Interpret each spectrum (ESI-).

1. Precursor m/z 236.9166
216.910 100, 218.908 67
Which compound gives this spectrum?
Reads as inorganic or metal-containing ion. This scan alone may not settle the call. Estimated probability 0.78. Observed at 11.6 min.

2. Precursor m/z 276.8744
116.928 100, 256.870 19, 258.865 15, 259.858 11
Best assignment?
Reads as inorganic or metal-containing ion. Estimated probability 0.80. Observed at 11.7 min.

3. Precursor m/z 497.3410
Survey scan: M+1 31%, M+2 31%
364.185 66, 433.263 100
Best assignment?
Best ion formula, uncertain: C29H50ClO4-. Another ion of the same compound would help confirm this. Much of the strong signal is not assigned to this ion. Observed at 11.5 min.

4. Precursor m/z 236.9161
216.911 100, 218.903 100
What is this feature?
Reads as inorganic or metal-containing ion. This scan alone may not settle the call. Estimated probability 0.78. Observed at 11.6 min.

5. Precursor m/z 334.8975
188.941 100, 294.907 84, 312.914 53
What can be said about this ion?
Reads as inorganic or metal-containing ion. Estimated probability 0.80. Observed at 11.9 min.

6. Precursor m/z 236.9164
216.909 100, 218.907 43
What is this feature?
Reads as inorganic or metal-containing ion. This scan alone may not settle the call. Estimated probability 0.78. Observed at 11.6 min.

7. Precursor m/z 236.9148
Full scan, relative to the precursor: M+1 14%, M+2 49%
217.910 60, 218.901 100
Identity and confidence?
Reads as inorganic or metal-containing ion. This scan alone may not settle the call. Estimated probability 0.77. Observed at 11.6 min.

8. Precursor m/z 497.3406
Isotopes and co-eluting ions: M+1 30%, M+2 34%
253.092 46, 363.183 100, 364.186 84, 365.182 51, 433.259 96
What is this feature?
Best ion formula, uncertain: C29H50ClO4-. Another ion of the same compound would help confirm this. Much of the strong signal is not assigned to this ion. Observed at 11.4 min.

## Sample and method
Source: Asparagopsis taxiformis
Mass spectrometer: Bruker timsTOF
This injection: sampling year: 2022; time: Fall; extract: crude extract; material: gametophyte thalli
Data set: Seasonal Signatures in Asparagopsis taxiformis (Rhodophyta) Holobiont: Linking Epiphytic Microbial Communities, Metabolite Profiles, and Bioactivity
